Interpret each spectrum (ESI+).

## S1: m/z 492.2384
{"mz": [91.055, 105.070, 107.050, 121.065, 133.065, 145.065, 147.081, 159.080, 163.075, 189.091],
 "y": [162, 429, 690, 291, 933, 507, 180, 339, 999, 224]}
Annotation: C29H34NO6+; most likely C29H30O6 as [M+NH4]+. No structure assigned. Estimated probability 0.99. It comes off at 1447 s.
Peak assignments: 91.055 C7H7+; 105.070 C8H9+; 107.050 C7H7O+; 121.065 C8H9O+; 133.065 C9H9O+; 145.065 C10H9O+; 147.081 C10H11O+; 159.080 C11H11O+; 163.075 C10H11O2+; 189.091 C12H13O2+
Structure candidates for C29H30O6 [M+NH4]+, most likely first: c1ccc(OCC2CO2)c(Cc2cccc(Cc3ccccc3OCC3CO3)c2OCC2CO2)c1 9%; CC(c1ccc(OCC2CO2)cc1)(c1ccc(OCC2CO2)cc1)c1ccc(OCC2CO2)cc1 6%; c1cc(OCC2CO2)ccc1Cc1ccc(Cc2ccc(OCC3CO3)cc2)c(OCC2CO2)c1 4%; none of these 81%

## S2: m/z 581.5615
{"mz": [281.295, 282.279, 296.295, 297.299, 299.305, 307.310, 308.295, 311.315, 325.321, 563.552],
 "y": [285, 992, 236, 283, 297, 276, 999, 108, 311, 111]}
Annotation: C36H73N2O3+; most likely C36H72N2O3 as [M+H]+. No structure assigned. It comes off at 1448 s.

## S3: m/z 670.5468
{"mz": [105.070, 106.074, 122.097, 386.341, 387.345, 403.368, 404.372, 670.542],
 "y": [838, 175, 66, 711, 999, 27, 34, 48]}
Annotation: Low-mass fragments fit 122.097 C8H12N+, 105.070 C8H9+. It comes off at 1448 s.

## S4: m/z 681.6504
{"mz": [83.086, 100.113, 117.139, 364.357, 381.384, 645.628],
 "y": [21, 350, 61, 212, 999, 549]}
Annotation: Ion formula C42H85N2O4+; adduct and structure open. It comes off at 1448 s.

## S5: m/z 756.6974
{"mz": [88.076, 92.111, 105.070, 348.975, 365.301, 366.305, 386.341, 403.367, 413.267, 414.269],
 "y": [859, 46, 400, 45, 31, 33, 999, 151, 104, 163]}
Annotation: Low-mass fragments fit 105.070 C8H9+, 88.076 C4H10NO+. It comes off at 1449 s.

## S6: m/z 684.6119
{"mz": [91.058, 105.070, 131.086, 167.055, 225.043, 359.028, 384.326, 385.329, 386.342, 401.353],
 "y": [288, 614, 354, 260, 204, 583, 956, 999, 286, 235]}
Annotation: Low-mass fragments fit 131.086 C10H11+, 105.070 C8H9+. It comes off at 1449 s.

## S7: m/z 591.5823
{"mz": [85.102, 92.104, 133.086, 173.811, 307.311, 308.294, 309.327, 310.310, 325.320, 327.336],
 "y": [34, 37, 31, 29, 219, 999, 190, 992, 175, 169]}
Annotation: C38H75N2O2+; most likely C38H74N2O2 as [M+H]+. No structure assigned. It comes off at 1451 s.

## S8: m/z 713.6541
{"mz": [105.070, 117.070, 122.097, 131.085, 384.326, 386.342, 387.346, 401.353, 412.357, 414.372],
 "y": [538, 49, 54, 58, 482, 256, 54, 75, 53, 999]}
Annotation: Low-mass fragments fit 122.097 C8H12N+, 105.070 C8H9+. It comes off at 1452 s.

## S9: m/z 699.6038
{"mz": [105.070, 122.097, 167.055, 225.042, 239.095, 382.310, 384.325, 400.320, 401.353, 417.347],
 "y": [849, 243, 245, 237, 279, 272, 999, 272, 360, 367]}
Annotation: Tentative composition C44H79N2O4+. Estimated probability 0.64. It comes off at 1453 s.
Peak assignments: 105.070 C8H9+; 122.097 C8H12N+; 239.095 C15H13NO2+•; 401.353 C26H45N2O+
Structure candidates for C44H78N2O4 [M+H]+, most likely first: CCCCCCC(O)CC=CCCCCCCCC(=O)NCc1cccc(CNC(=O)CCCCCCCCCCC(O)CCCCCC)c1 (in silico) 15%; none of these 85%

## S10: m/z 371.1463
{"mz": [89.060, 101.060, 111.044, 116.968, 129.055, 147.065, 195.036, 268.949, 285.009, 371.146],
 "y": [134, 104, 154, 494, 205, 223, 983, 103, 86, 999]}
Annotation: Likely metal adduct ion. Estimated probability 0.57. It comes off at 1453 s.

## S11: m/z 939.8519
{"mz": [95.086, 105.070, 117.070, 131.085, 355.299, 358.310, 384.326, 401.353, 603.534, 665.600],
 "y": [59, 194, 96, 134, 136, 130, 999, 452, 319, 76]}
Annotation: Low-mass fragments fit 117.070 C9H9+, 105.070 C8H9+, 95.086 C7H11+. It comes off at 1454 s.

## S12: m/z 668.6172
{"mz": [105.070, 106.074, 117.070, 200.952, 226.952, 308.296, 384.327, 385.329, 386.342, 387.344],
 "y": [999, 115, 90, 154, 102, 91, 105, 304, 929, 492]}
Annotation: Low-mass fragments fit 117.070 C9H9+, 105.070 C8H9+. It comes off at 1455 s.

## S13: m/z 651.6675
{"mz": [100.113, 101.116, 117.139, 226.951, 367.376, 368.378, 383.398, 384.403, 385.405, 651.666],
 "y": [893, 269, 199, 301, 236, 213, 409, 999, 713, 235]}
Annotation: Tentative composition C42H85N2O2+. The selected precursor is its M+2 isotope peak. It comes off at 1455 s.

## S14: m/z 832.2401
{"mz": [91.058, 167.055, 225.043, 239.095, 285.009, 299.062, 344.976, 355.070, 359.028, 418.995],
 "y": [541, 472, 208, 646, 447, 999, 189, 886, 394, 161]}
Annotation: Likely siloxane background ion. Estimated probability 0.95. It comes off at 1458 s.

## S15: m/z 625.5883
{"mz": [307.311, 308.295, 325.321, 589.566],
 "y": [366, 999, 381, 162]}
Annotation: Ion formula C38H77N2O4+; adduct and structure open. It comes off at 1459 s.

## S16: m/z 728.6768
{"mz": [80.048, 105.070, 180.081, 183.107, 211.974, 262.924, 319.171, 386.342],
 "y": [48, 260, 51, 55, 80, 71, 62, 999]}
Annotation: Candidate ion formulas, none certain: C44H90NO6+ 0.78. The first would be C44H86O6 as [M+NH4]+. Under C44H90NO6+: assigned ions: 386.342 C26H44NO+, 105.070 C8H9+. It comes off at 1460 s.

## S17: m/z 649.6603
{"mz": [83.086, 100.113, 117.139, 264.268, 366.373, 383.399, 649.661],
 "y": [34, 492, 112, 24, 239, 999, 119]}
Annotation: Ion formula C42H85N2O2+; adduct and structure open. It comes off at 1462 s.

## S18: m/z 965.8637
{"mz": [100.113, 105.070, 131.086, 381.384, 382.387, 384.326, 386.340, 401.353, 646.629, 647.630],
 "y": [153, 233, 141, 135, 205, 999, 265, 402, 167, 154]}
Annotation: Low-mass fragments fit 131.086 C10H11+, 105.070 C8H9+, 100.113 C6H14N+. It comes off at 1462 s.

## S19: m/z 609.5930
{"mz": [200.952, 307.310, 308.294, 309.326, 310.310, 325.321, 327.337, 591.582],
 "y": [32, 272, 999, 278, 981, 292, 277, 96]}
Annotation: Ion formula C38H77N2O3+; adduct and structure open. It comes off at 1464 s.

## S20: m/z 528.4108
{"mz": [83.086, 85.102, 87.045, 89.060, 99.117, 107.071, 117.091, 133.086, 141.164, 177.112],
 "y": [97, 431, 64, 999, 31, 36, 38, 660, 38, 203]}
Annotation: Tentatively CCCCCCCCCCOCCOCCOCCOCCOCCOCCOCCOCCO or a related isomer (C26H54O9, [M+NH4]+). Estimated probability 0.52. It comes off at 1464 s.
Peak assignments: 83.086 C6H11+; 85.102 C6H13+; 87.045 C4H7O2+; 89.060 C4H9O2+; 133.086 C6H13O3+; 177.112 C8H17O4+
Structure candidates for C26H54O9 [M+NH4]+, most likely first: CCCCCCCCCCOCCOCCOCCOCCOCCOCCOCCOCCO 47%; CC(C)CCCCCCCOCCOCCOCCOCCOCCOCCOCCOCCO 8%; CCCCCC(CCC)COCCOCCOCCOCCOCCOCCOCCOCCO 4%; none of these 41%

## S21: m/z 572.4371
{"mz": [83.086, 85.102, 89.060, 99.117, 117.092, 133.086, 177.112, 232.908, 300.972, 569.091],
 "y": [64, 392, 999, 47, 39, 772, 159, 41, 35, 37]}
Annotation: Tentatively CCCCCCCCCCOCCOCCOCCOCCOCCOCCOCCOCCOCCO or a related isomer (C28H58O10, [M+NH4]+). Estimated probability 0.52. It comes off at 1465 s.
Peak assignments: 83.086 C6H11+; 85.102 C6H13+; 89.060 C4H9O2+; 99.117 C7H15+; 133.086 C6H13O3+
Structure candidates for C28H58O10 [M+NH4]+, most likely first: CCCCCCCCCCOCCOCCOCCOCCOCCOCCOCCOCCOCCO 32%; CC(C)CCCCCCCOCCOCCOCCOCCOCCOCCOCCOCCOCCO 4%; none of these 64%

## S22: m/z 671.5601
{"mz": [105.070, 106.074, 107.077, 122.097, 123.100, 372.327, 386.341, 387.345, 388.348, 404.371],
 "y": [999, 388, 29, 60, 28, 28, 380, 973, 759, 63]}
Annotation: Low-mass fragments fit 122.097 C8H12N+, 105.070 C8H9+. It comes off at 1466 s.

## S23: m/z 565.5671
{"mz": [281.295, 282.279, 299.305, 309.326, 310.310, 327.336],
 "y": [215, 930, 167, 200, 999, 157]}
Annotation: Ion formula C36H73N2O2+; adduct and structure open. It comes off at 1466 s.

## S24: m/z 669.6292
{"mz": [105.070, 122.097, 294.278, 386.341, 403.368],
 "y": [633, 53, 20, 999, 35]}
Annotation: C44H81N2O2+; most likely C44H80N2O2 as [M+H]+. No structure assigned. It comes off at 1467 s.

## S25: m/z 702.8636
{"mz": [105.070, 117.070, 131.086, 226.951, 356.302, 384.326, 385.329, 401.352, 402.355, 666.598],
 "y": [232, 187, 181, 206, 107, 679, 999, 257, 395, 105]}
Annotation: Low-mass fragments fit 131.086 C10H11+, 117.070 C9H9+, 105.070 C8H9+. It comes off at 1468 s.

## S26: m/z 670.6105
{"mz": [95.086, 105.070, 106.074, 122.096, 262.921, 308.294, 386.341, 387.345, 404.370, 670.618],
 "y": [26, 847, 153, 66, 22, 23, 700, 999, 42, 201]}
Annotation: Ion formula C42H81NNaO3+; adduct and structure open. Another ion of the same compound would help confirm this. Estimated probability 0.97. It comes off at 1469 s.
Peak assignments: 105.070 C8H9+; 122.096 C8H12N+; 386.341 C24H45NNaO+; 670.618 C42H81NNaO3+ precursor

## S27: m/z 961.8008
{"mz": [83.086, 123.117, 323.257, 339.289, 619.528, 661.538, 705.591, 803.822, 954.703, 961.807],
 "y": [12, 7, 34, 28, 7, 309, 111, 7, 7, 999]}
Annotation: Tentative composition C57H110NaO9+. It comes off at 1471 s.
Peak assignments: 323.257 C18H36NaO3+; 661.538 C39H74NaO6+; 705.591 C40H81O9+; 961.807 C57H110NaO9+ precursor

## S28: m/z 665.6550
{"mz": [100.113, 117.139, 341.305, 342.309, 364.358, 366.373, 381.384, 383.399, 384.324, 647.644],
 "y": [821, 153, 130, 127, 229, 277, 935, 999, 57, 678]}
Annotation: C42H85N2O3+; most likely C42H84N2O3 as [M+H]+. No structure assigned. It comes off at 1471 s.

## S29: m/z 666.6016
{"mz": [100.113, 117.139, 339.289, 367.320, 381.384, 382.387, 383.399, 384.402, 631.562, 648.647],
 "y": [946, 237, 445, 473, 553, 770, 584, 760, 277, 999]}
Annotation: Low-mass fragments fit 117.139 C6H17N2+, 100.113 C6H14N+. It comes off at 1471 s.

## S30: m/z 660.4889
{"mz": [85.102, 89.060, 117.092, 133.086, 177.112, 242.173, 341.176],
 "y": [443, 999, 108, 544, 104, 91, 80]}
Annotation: Tentatively CCCCCCCCCCOCCOCCOCCOCCOCCOCCOCCOCCOCCOCCOCCO or a related isomer (C32H66O12, [M+NH4]+). Estimated probability 0.52. It comes off at 1473 s.
Peak assignments: 85.102 C6H13+; 89.060 C4H9O2+; 117.092 C6H13O2+; 133.086 C6H13O3+; 177.112 C8H17O4+
Structure candidates for C32H66O12 [M+NH4]+, most likely first: CCCCCCCCCCOCCOCCOCCOCCOCCOCCOCCOCCOCCOCCOCCO 35%; none of these 65%

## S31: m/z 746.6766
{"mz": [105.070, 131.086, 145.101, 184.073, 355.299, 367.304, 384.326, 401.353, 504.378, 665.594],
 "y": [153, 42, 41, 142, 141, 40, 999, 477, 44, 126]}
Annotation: Candidate ion formulas, none certain: C46H88N3O4+ 0.47. Low-mass fragments fit 105.070 C8H9+. It comes off at 1474 s.

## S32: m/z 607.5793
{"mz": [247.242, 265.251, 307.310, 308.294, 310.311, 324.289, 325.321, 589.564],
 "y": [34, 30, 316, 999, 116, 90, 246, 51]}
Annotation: C38H75N2O3+; most likely C38H74N2O3 as [M+H]+. No structure assigned. It comes off at 1474 s.

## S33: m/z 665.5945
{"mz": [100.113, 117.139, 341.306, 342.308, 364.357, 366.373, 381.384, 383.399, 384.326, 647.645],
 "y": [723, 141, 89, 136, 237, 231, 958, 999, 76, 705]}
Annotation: Low-mass fragments fit 117.139 C6H17N2+, 100.113 C6H14N+. It comes off at 1475 s.

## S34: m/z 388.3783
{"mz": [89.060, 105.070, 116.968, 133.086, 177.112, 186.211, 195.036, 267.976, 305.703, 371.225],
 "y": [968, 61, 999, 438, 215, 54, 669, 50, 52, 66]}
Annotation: Low-mass fragments fit 133.086 C6H13O3+, 105.070 C8H9+, 89.060 C4H9O2+. Commonly read as 133.086 (polyethylene glycol unit), 89.060 (polyethylene glycol unit), though other structures fit. It comes off at 1481 s.

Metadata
Organism: Homo sapiens
Acquired on: Exactive (Thermo Scientific)
Study design: Human hepatoma HepG2 cells were treated with palmitate to model lipotoxicity and selective insulin resistance. Lipid profiles of untreated and palmitate-treated cells were compared by LC-MS lipidomics.
Treatment: untreated control
Strain: HepG2
Extract: chloroform/methanol
Material: hepatoma cells
Title: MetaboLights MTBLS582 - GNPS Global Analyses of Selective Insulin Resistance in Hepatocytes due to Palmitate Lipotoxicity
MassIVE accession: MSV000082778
